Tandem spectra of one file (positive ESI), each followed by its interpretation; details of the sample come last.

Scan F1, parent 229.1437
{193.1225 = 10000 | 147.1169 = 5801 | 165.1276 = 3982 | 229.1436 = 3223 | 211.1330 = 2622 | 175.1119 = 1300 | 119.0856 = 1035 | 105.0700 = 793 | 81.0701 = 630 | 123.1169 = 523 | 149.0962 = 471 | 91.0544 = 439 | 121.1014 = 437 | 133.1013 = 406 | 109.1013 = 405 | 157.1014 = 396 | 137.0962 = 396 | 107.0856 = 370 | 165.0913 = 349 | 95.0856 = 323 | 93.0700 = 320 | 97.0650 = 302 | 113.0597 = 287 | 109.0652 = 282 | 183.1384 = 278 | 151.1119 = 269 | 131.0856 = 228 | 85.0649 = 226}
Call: A weak lead: FA 12:2;O2, C12H20O4, [M+H]+. Estimated probability 0.53. Elutes at 6.3 min.
Assigned peaks: m/z 81.0701 C6H9+; m/z 91.0544 C7H7+; m/z 105.0700 C8H9+; m/z 109.1013 C8H13+; m/z 119.0856 C9H11+; m/z 121.1014 C9H13+; m/z 123.1169 C9H15+; m/z 133.1013 C10H13+ loss of C2H8O4; m/z 147.1169 C11H15+ loss of CH6O4; m/z 149.0962 C10H13O+ loss of C2H8O3; m/z 165.1276 C11H17O+ loss of CH2O2 + H2O; m/z 175.1119 C12H15O+ loss of 3 H2O; m/z 193.1225 C12H17O2+ loss of 2 H2O; m/z 211.1330 C12H19O3+ loss of H2O; m/z 229.1436 C12H21O4+ (precursor)

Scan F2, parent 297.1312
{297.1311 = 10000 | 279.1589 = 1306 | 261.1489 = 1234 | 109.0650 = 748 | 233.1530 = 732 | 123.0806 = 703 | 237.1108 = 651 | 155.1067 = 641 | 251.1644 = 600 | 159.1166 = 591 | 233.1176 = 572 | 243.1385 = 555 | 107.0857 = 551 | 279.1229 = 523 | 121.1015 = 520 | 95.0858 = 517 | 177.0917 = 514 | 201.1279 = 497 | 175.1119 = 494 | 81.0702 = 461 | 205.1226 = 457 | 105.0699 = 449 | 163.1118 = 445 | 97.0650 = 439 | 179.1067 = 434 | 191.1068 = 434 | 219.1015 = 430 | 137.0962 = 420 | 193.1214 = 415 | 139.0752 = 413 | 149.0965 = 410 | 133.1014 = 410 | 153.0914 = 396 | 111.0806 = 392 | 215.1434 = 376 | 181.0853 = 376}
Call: The ion is C13H22NaO6+. Another ion of the same compound would help confirm this. Estimated probability 0.98. Elutes at 6.4 min.
Assigned peaks: m/z 81.0702 C6H9+; m/z 95.0858 C7H11+; m/z 97.0650 C6H9O+; m/z 105.0699 C8H9+; m/z 107.0857 C8H11+; m/z 109.0650 C7H9O+; m/z 111.0806 C7H11O+; m/z 121.1015 C9H13+; m/z 123.0806 C8H11O+; m/z 133.1014 C10H13+; m/z 137.0962 C9H13O+; m/z 139.0752 C8H11O2+; m/z 149.0965 C10H13O+; m/z 153.0914 C9H13O2+; m/z 155.1067 C9H15O2+; m/z 159.1166 C12H15+; m/z 163.1118 C11H15O+; m/z 175.1119 C12H15O+; m/z 177.0917 C11H13O2+; m/z 179.1067 C11H15O2+; m/z 181.0853 C10H13O3+; m/z 191.1068 C12H15O2+; m/z 205.1226 C13H17O2+ loss of H5NaO4; m/z 219.1015 C13H15O3+ loss of H7NaO3; m/z 237.1108 C11H18NaO4+ loss of C2H4O2; m/z 297.1311 C13H22NaO6+ (precursor)

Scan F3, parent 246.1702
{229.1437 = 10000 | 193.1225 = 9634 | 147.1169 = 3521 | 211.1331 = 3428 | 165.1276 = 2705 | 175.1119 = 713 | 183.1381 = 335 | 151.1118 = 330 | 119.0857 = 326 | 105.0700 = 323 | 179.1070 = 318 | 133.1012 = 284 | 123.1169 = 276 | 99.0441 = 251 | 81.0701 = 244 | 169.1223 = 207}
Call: A weak lead: FA 12:2;O2, C12H20O4, [M+NH4]+. Estimated probability 0.70. Elutes at 6.4 min.
Assigned peaks: m/z 147.1169 C11H15+ loss of CH9NO4; m/z 165.1276 C11H17O+ loss of CH7NO3; m/z 175.1119 C12H15O+ loss of H9NO3; m/z 193.1225 C12H17O2+ loss of 2 H2O + NH3; m/z 211.1331 C12H19O3+ loss of H2O + NH3; m/z 229.1437 C12H21O4+ loss of NH3

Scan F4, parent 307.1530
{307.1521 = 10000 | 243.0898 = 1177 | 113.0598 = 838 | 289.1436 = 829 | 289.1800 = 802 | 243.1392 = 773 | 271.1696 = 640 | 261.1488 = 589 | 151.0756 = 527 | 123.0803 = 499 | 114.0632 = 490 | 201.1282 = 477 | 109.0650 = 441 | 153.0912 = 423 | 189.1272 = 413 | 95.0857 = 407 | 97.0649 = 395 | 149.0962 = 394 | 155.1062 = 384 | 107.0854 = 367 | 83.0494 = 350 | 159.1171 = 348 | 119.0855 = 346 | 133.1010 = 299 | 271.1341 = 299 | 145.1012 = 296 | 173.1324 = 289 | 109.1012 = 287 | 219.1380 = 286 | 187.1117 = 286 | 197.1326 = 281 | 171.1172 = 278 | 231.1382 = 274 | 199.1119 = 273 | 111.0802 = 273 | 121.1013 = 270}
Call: Precursor loses H2O to 289.1436, CH2O2 to 261.1488, C6H10O5 to 145.1012. Low-mass fragments fit 173.1324 C13H17+, 171.1172 C13H15+, 159.1171 C12H15+, 153.0912 C9H13O2+, 151.0756 C9H11O2+, 149.0962 C10H13O+, 145.1012 C11H13+, 133.1010 C10H13+, 123.0803 C8H11O+, 121.1013 C9H13+, 119.0855 C9H11+, 113.0598 C6H9O2+, 111.0802 C7H11O+, 109.1012 C8H13+, 109.0650 C7H9O+, 107.0854 C8H11+, 97.0649 C6H9O+, 95.0857 C7H11+, 83.0494 C5H7O+. Formula: undetermined. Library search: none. Elutes at 6.4 min.

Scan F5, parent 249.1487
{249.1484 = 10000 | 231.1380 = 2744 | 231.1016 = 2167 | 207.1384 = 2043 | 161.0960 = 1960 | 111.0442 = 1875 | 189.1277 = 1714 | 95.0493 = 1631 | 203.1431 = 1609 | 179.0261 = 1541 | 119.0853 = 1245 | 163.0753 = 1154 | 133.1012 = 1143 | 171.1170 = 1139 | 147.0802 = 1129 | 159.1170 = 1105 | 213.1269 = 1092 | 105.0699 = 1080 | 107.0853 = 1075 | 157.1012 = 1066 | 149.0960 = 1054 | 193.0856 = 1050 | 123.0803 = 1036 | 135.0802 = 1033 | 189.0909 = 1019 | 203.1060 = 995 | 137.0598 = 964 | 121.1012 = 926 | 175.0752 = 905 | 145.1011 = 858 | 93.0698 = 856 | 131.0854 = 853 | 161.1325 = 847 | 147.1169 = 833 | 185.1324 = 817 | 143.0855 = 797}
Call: C15H21O3+; most likely C15H20O3 as [M+H]+. No structure assigned. Likely class: Prenol lipids. Estimated probability 0.80. Elutes at 6.5 min.
Assigned peaks: m/z 93.0698 C7H9+; m/z 95.0493 C6H7O+; m/z 105.0699 C8H9+; m/z 107.0853 C8H11+; m/z 111.0442 C6H7O2+; m/z 119.0853 C9H11+; m/z 121.1012 C9H13+; m/z 123.0803 C8H11O+; m/z 131.0854 C10H11+; m/z 133.1012 C10H13+; m/z 135.0802 C9H11O+; m/z 137.0598 C8H9O2+; m/z 143.0855 C11H11+; m/z 145.1011 C11H13+; m/z 147.0802 C10H11O+; m/z 147.1169 C11H15+; m/z 149.0960 C10H13O+; m/z 157.1012 C12H13+ loss of C3H8O3; m/z 159.1170 C12H15+ loss of C3H6O3; m/z 161.0960 C11H13O+ loss of C4H8O2; m/z 161.1325 C12H17+ loss of C3H4O3; m/z 163.0753 C10H11O2+ loss of C5H10O; m/z 171.1170 C13H15+ loss of C2H6O3; m/z 175.0752 C11H11O2+ loss of C4H10O; m/z 185.1324 C14H17+ loss of CH2O2 + H2O; m/z 189.0909 C12H13O2+ loss of C3H8O; m/z 189.1277 C13H17O+ loss of C2H4O2; m/z 193.0856 C11H13O3+ loss of C4H8; m/z 203.1060 C13H15O2+ loss of C2H6O; m/z 203.1431 C14H19O+ loss of CH2O2; m/z 207.1384 C13H19O2+ loss of C2H2O; m/z 213.1269 C15H17O+ loss of 2 H2O; m/z 231.1380 C15H19O2+ loss of H2O; m/z 249.1484 C15H21O3+ (precursor)

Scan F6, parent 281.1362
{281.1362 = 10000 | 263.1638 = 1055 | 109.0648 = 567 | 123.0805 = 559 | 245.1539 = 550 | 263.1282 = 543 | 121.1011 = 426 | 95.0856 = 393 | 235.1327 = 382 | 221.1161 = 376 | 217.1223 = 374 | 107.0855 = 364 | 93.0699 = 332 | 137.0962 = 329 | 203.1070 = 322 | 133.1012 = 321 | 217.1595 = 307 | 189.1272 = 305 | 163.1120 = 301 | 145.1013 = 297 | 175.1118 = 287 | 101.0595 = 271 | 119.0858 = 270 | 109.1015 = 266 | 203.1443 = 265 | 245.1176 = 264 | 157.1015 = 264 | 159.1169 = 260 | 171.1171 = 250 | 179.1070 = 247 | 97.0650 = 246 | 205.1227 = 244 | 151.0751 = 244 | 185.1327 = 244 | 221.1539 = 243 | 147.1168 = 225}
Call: The ion is C13H22NaO5+. Another ion of the same compound would help confirm this. Estimated probability 0.98. Elutes at 6.7 min.
Assigned peaks: m/z 93.0699 C7H9+; m/z 95.0856 C7H11+; m/z 97.0650 C6H9O+; m/z 101.0595 C5H9O2+; m/z 107.0855 C8H11+; m/z 109.0648 C7H9O+; m/z 109.1015 C8H13+; m/z 119.0858 C9H11+; m/z 121.1011 C9H13+; m/z 123.0805 C8H11O+; m/z 133.1012 C10H13+; m/z 137.0962 C9H13O+; m/z 145.1013 C11H13+; m/z 147.1168 C11H15+; m/z 151.0751 C9H11O2+; m/z 157.1015 C12H13+; m/z 159.1169 C12H15+; m/z 163.1120 C11H15O+; m/z 175.1118 C12H15O+; m/z 179.1070 C11H15O2+; m/z 189.1272 C13H17O+ loss of H5NaO4; m/z 203.1070 C13H15O2+ loss of H7NaO3; m/z 205.1227 C13H17O2+ loss of H5NaO3; m/z 281.1362 C13H22NaO5+ (precursor)

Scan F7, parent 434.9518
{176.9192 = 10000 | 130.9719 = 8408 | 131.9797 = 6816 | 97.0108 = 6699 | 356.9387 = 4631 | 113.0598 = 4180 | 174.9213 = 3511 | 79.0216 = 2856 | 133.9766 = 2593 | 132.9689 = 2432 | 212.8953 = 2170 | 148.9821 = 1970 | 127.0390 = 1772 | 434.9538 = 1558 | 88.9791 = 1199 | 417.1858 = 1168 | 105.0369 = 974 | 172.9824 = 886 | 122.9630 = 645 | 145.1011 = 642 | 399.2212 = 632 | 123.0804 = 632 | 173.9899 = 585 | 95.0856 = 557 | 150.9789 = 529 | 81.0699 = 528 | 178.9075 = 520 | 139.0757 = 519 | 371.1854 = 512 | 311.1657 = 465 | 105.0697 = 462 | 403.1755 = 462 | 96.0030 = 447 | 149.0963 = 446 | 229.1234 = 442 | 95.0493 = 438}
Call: Low-mass fragments fit 145.1011 C11H13+, 139.0757 C8H11O2+, 127.0390 C6H7O3+, 123.0804 C8H11O+, 113.0598 C6H9O2+, 95.0856 C7H11+, 81.0699 C6H9+. Formula: undetermined. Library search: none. Elutes at 6.7 min.

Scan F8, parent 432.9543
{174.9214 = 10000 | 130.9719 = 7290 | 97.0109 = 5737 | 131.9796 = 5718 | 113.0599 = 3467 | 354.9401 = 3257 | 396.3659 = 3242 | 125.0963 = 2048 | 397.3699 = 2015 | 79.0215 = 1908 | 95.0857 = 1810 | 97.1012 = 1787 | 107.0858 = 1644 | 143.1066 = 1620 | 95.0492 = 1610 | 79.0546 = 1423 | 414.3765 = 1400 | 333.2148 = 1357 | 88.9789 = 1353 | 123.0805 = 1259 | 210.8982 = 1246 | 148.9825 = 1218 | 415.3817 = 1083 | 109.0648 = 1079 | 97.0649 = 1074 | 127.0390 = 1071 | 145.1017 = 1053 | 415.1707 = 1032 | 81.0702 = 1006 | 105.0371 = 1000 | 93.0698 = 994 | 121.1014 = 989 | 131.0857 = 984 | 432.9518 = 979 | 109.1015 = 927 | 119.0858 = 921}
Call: Low-mass fragments fit 145.1017 C11H13+, 143.1066 C8H15O2+, 131.0857 C10H11+, 127.0390 C6H7O3+, 125.0963 C8H13O+, 123.0805 C8H11O+, 121.1014 C9H13+, 119.0858 C9H11+, 113.0599 C6H9O2+, 109.1015 C8H13+, 109.0648 C7H9O+, 107.0858 C8H11+, 97.1012 C7H13+, 97.0649 C6H9O+, 95.0857 C7H11+, 95.0492 C6H7O+, 93.0698 C7H9+, 81.0702 C6H9+, 79.0546 C6H7+. Formula: undetermined. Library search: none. Elutes at 6.8 min.

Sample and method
Source given for the study: environmental samples
Acquired on: Q Exactive
Preparation in this study: Seawater (200 L) filtered, acidified, solid phase extracted (PPL), eluted; analysed by LC-MS/MS in positive mode, data-dependent acquisition, Q Exactive.
Setting: pier surface seawater
Material: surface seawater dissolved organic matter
Extract: solid phase extraction (PPL)
Dataset: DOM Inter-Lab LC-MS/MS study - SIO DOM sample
